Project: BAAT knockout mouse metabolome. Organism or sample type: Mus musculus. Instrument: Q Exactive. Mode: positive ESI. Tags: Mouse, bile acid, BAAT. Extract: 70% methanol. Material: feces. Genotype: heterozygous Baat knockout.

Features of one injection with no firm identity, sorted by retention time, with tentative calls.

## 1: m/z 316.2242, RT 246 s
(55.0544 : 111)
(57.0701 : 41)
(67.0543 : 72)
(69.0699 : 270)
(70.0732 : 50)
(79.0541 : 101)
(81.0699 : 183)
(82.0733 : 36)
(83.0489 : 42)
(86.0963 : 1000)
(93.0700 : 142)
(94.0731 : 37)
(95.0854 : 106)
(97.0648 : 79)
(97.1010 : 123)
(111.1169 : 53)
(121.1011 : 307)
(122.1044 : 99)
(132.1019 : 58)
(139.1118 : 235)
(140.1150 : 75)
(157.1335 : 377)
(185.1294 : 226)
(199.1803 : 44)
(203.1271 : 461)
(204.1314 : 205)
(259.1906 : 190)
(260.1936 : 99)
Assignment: Likely formula C15H29N3O4 ([M+H]+, ion C15H30N3O4+). Estimated probability 0.82.
Peaks:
259.1906 C14H27O4+ (CH3N3 lost)
203.1271 C10H19O4+
199.1803 C11H23N2O+
185.1294 C9H17N2O2+
157.1335 C8H17N2O+
139.1118 C9H15O+
132.1019 C6H14NO2+
121.1011 C9H13+
111.1169 C8H15+
97.1010 C7H13+
97.0648 C6H9O+
95.0854 C7H11+
93.0700 C7H9+
86.0963 C5H12N+
83.0489 C5H7O+
81.0699 C6H9+
79.0541 C6H7+
69.0699 C5H9+
67.0543 C5H7+
57.0701 C4H9+
55.0544 C4H7+

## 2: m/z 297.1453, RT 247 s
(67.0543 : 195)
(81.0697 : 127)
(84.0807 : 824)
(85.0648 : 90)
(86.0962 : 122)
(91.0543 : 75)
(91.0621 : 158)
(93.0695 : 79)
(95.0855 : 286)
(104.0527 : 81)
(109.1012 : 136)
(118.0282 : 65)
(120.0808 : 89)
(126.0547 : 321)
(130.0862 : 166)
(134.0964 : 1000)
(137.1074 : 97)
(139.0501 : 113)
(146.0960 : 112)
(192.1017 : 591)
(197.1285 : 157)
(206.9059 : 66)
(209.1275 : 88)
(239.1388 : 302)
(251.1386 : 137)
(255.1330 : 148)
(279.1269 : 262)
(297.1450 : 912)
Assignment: Tentative composition C14H21N2O5+. Estimated probability 0.55.
Peaks:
297.1450 C14H21N2O5+ precursor
255.1330 C12H19N2O4+ (C2H2O lost)
251.1386 C13H19N2O3+ (CH2O2 lost)
239.1388 C12H19N2O3+ (C2H2O2 lost)
209.1275 C11H17N2O2+ (C3H4O3 lost)
197.1285 C10H17N2O2+
192.1017 C11H14NO2+
146.0960 C10H12N+
139.0501 C6H7N2O2+
137.1074 C8H13N2+
134.0964 C9H12N+
130.0862 C6H12NO2+
126.0547 C6H8NO2+
120.0808 C8H10N+
118.0282 C7H4NO+
109.1012 C8H13+
95.0855 C7H11+
93.0695 C7H9+
91.0543 C7H7+
86.0962 C5H12N+
85.0648 C5H9O+
84.0807 C5H10N+
81.0697 C6H9+
67.0543 C5H7+

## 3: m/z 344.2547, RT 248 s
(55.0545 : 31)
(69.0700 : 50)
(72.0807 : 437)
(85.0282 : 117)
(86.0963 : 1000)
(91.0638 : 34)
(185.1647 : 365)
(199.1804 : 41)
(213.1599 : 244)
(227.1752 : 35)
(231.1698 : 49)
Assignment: Tentatively Val-Leu-Ile, CCC(C)C(NC(=O)C(CC(C)C)NC(=O)C(N)C(C)C)C(=O)O or a related isomer (C17H33N3O4, [M+H]+). Estimated probability 0.52.
Candidates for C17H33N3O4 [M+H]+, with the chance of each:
Val-Ile-Ile, CCC(C)C(NC(=O)C(NC(=O)C(N)C(C)C)C(C)CC)C(=O)O, p=6%
Val-Ile-Leu, CCC(C)C(NC(=O)C(N)C(C)C)C(=O)NC(CC(C)C)C(=O)O, p=4%
Val-Leu-Ile, CCC(C)C(NC(=O)C(CC(C)C)NC(=O)C(N)C(C)C)C(=O)O, p=3%
other, p=87%
Peaks:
231.1698 C11H23N2O3+
213.1599 C11H21N2O2+
199.1804 C11H23N2O+
185.1647 C10H21N2O+
86.0963 C5H12N+
85.0282 C4H5O2+
72.0807 C4H10N+
69.0700 C5H9+

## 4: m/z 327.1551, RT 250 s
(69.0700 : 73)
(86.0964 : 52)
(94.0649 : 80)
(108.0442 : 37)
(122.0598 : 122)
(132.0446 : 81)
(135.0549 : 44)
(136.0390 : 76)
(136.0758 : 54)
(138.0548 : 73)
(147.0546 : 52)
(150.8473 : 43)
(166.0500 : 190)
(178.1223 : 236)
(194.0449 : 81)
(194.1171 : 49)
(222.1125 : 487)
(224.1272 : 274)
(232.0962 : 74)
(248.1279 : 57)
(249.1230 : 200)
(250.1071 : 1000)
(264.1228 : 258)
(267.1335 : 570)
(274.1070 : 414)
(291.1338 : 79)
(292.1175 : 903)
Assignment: Likely formula C15H22N2O6 ([M+H]+, ion C15H23N2O6+). Estimated probability 0.86.
Peaks:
292.1175 C15H18NO5+ (H2O + NH3 lost)
291.1338 C15H19N2O4+ (2 H2O lost)
274.1070 C15H16NO4+ (2 H2O + NH3 lost)
267.1335 C13H19N2O4+ (C2H4O2 lost)
264.1228 C14H18NO4+ (CH5NO2 lost)
250.1071 C13H16NO4+ (C2H7NO2 lost)
249.1230 C13H17N2O3+ (C2H6O3 lost)
248.1279 C14H18NO3+ (CH5NO3 lost)
232.0962 C13H14NO3+ (C2H9NO3 lost)
224.1272 C12H18NO3+
222.1125 C12H16NO3+
194.1171 C11H16NO2+
194.0449 C9H8NO4+
178.1223 C11H16NO+
166.0500 C8H8NO3+
147.0546 C8H7N2O+
138.0548 C7H8NO2+
136.0758 C8H10NO+
136.0390 C7H6NO2+
135.0549 C7H7N2O+
132.0446 C8H6NO+
122.0598 C7H8NO+
94.0649 C6H8N+
86.0964 C5H12N+
69.0700 C5H9+

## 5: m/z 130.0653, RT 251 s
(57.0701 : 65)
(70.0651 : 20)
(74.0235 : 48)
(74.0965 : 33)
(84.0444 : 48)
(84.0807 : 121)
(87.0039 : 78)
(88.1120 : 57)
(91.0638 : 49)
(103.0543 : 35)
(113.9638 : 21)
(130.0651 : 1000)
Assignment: Tentative composition C9H8N+. May be an in-source fragment.

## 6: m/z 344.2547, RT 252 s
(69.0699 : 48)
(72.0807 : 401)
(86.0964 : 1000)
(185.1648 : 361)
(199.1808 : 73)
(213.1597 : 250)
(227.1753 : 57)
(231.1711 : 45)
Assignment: Tentatively Val-Leu-Ile, CCC(C)C(NC(=O)C(CC(C)C)NC(=O)C(N)C(C)C)C(=O)O or a related isomer (C17H33N3O4, [M+H]+). Class: Polypeptides. Estimated probability 0.52.
Candidates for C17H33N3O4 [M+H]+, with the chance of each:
Val-Ile-Ile, CCC(C)C(NC(=O)C(NC(=O)C(N)C(C)C)C(C)CC)C(=O)O, p=6%
Val-Ile-Leu, CCC(C)C(NC(=O)C(N)C(C)C)C(=O)NC(CC(C)C)C(=O)O, p=4%
Val-Leu-Ile, CCC(C)C(NC(=O)C(CC(C)C)NC(=O)C(N)C(C)C)C(=O)O, p=3%
other, p=87%
Peaks:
231.1711 C11H23N2O3+
227.1753 C12H23N2O2+
213.1597 C11H21N2O2+
199.1808 C11H23N2O+
185.1648 C10H21N2O+
86.0964 C5H12N+
72.0807 C4H10N+
69.0699 C5H9+

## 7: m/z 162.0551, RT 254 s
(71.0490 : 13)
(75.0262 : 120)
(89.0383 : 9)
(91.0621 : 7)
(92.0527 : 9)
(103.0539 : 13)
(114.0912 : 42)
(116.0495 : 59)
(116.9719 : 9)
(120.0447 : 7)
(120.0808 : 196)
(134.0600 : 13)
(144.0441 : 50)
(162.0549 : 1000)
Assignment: Likely formula C9H7NO2 ([M+H]+, ion C9H8NO2+).

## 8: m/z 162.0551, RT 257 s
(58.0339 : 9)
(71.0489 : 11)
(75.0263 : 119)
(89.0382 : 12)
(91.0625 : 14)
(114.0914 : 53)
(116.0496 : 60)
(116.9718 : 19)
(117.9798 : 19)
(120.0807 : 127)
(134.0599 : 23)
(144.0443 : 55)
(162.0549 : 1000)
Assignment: Likely formula C9H7NO2 ([M+H]+, ion C9H8NO2+).

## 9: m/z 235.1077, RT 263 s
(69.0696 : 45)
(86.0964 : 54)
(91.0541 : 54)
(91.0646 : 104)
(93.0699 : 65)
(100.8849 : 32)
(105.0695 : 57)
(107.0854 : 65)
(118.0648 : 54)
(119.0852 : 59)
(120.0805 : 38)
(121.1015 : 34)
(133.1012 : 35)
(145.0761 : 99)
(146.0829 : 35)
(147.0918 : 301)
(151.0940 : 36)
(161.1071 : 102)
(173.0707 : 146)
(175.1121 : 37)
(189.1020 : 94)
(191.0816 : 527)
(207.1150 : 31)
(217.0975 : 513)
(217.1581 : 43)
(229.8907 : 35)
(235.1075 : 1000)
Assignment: Tentatively 4-(2-hydroxyethyl)-6,7-dimethyl-1H-quinoxaline-2,3-dione, Cc1cc2[nH]c(=O)c(=O)n(CCO)c2cc1C (C12H14N2O3, [M+H]+). Estimated probability 0.57.
Candidates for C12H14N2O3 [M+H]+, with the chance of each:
4-(2-hydroxyethyl)-6,7-dimethyl-1H-quinoxaline-2,3-dione, Cc1cc2[nH]c(=O)c(=O)n(CCO)c2cc1C, p=57%
other, p=43%
Peaks:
235.1075 C12H15N2O3+ precursor
217.0975 C12H13N2O2+ (H2O lost)
191.0816 C10H11N2O2+ (C2H4O lost)
189.1020 C11H13N2O+ (CH2O2 lost)
173.0707 C10H9N2O+ (C2H6O2 lost)
161.1071 C10H13N2+ (C2H2O3 lost)
147.0918 C9H11N2+ (C3H4O3 lost)
145.0761 C9H9N2+ (C3H6O3 lost)
133.1012 C10H13+
121.1015 C9H13+
120.0805 C8H10N+
119.0852 C9H11+
118.0648 C8H8N+
107.0854 C8H11+
105.0695 C8H9+
93.0699 C7H9+
91.0541 C7H7+
69.0696 C5H9+

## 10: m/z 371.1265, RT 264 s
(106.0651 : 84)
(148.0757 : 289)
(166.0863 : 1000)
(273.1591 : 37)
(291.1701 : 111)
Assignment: Tentative composition C16H23N2O6S+. Another ion of the same compound would help confirm this. Estimated probability 0.65.
Peaks:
291.1701 C16H23N2O3+ (SO3 lost)
166.0863 C9H12NO2+
148.0757 C9H10NO+
106.0651 C7H8N+

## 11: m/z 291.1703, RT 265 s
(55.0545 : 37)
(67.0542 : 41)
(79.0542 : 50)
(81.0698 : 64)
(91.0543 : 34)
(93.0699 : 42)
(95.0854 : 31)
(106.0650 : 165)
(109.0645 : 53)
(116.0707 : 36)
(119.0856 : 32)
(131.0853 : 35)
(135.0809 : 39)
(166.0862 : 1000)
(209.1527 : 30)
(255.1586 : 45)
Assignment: Tentative composition C16H23N2O3+. Another ion of the same compound would help confirm this. Estimated probability 0.83.
Peaks:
166.0862 C9H12NO2+
109.0645 C7H9O+
106.0650 C7H8N+
93.0699 C7H9+
81.0698 C6H9+
79.0542 C6H7+
67.0542 C5H7+

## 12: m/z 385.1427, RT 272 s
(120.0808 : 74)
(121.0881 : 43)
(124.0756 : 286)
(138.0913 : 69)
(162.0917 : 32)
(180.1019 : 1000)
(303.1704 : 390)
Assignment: Formula candidates: C17H25N2O6S+ 0.62. Top candidate: [M+H]+ of C17H24N2O6S. Assuming C17H25N2O6S+: peaks explained: 303.1704 C17H23N2O3+, 180.1019 C10H14NO2+, 138.0913 C8H12NO+, 124.0756 C7H10NO+, 120.0808 C8H10N+.

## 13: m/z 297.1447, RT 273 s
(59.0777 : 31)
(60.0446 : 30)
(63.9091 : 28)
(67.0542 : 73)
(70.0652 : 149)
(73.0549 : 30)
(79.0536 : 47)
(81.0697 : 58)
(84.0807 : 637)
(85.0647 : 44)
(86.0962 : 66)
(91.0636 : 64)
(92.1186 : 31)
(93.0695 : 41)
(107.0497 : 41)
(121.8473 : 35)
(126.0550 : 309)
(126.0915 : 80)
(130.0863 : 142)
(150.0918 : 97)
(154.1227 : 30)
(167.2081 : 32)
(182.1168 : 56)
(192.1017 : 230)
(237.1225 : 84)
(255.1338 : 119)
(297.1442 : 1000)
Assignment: Tentative composition C14H21N2O5+. Estimated probability 0.50.
Peaks:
297.1442 C14H21N2O5+ precursor
255.1338 C12H19N2O4+ (C2H2O lost)
237.1225 C12H17N2O3+ (C2H4O2 lost)
192.1017 C11H14NO2+
182.1168 C10H16NO2+
154.1227 C9H16NO+
150.0918 C9H12NO+
130.0863 C6H12NO2+
126.0915 C7H12NO+
126.0550 C6H8NO2+
107.0497 C7H7O+
93.0695 C7H9+
86.0962 C5H12N+
85.0647 C5H9O+
84.0807 C5H10N+
81.0697 C6H9+
79.0536 C6H7+
70.0652 C4H8N+
67.0542 C5H7+
60.0446 C2H6NO+

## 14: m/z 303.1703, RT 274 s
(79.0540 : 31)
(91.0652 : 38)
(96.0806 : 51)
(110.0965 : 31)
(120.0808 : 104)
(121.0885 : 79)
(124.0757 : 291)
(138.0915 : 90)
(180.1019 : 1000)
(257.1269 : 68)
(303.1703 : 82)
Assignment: Tentative composition C17H23N2O3+. Estimated probability 0.53.
Peaks:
303.1703 C17H23N2O3+ precursor
180.1019 C10H14NO2+
138.0915 C8H12NO+
124.0757 C7H10NO+
120.0808 C8H10N+
96.0806 C6H10N+

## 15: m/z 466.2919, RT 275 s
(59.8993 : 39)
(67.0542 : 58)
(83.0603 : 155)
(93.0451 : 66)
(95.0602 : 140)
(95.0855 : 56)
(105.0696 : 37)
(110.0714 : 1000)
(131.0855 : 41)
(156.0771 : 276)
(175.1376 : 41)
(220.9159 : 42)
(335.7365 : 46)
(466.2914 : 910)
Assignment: Tentative composition C24H40N3O6+. Estimated probability 0.64.
Peaks:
466.2914 C24H40N3O6+ precursor
156.0771 C6H10N3O2+
131.0855 C10H11+
110.0714 C5H8N3+
95.0855 C7H11+
95.0602 C5H7N2+
93.0451 C5H5N2+
83.0603 C4H7N2+
67.0542 C5H7+

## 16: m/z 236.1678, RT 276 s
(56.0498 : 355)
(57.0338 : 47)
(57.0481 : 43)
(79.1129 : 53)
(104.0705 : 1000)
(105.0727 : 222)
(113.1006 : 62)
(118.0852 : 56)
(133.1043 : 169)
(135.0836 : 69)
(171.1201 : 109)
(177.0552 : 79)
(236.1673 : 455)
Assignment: Formula candidates: C11H26NO2S+ 0.80. Top candidate: [M+H]+ of C11H25NO2S. Assuming C11H26NO2S+: fragments: 171.1201 C10H19S+, 135.0836 C6H15OS+, 133.1043 C7H17S+, 118.0852 C5H12NO2+, 104.0705 C4H10NO2+, 57.0338 C3H5O+, 56.0498 C3H6N+.

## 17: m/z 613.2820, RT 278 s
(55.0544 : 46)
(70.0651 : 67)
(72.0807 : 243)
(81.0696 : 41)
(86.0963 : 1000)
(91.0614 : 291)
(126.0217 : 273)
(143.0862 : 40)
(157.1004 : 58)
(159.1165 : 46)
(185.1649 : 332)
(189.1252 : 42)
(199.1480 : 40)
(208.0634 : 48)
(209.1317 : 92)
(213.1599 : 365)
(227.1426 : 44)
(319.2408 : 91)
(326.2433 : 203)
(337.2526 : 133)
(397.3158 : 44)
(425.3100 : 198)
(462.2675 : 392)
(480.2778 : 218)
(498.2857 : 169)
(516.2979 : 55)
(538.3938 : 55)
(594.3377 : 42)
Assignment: Tentative composition C26H49N2O10S2+. Estimated probability 0.58.
Candidates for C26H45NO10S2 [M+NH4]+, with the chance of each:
3-Sulfocholyltaurine, CC(CCC(=O)NCCS(=O)(=O)O)C1CCC2C3C(O)CC4CC(OS(=O)(=O)O)CCC4(C)C3CC(O)C12C, p=19%
other, p=81%
Peaks:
516.2979 C26H46NO7S+ (H3NO3S lost)
425.3100 C21H45O8+
227.1426 C16H19O+
213.1599 C11H21N2O2+
208.0634 C7H14NO4S+
199.1480 C15H19+
185.1649 C10H21N2O+
159.1165 C12H15+
157.1004 C12H13+
126.0217 C2H8NO3S+
86.0963 C5H12N+
81.0696 C6H9+
72.0807 C4H10N+
70.0651 C4H8N+
55.0544 C4H7+

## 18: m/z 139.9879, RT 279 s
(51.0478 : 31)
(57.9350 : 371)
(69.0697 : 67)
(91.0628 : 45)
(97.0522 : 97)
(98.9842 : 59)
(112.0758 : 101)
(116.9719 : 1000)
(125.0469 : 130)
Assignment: Likely inorganic or metal-containing ion. Estimated probability 0.80.

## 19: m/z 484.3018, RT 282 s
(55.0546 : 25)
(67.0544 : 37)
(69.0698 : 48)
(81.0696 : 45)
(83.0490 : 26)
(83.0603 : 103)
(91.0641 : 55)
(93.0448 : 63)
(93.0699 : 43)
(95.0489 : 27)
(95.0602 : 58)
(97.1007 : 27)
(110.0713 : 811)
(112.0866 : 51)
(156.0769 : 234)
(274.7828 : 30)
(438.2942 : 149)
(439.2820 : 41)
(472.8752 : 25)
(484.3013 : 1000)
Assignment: Likely formula C24H41N3O7 ([M+H]+, ion C24H42N3O7+). Class: Carboxylic acids and derivatives. This scan alone may not settle the call. Estimated probability 0.77.
Peaks:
484.3013 C24H42N3O7+ precursor
156.0769 C6H10N3O2+
112.0866 C5H10N3+
110.0713 C5H8N3+
95.0602 C5H7N2+
93.0699 C7H9+
93.0448 C5H5N2+
83.0603 C4H7N2+
81.0696 C6H9+
69.0698 C5H9+
67.0544 C5H7+
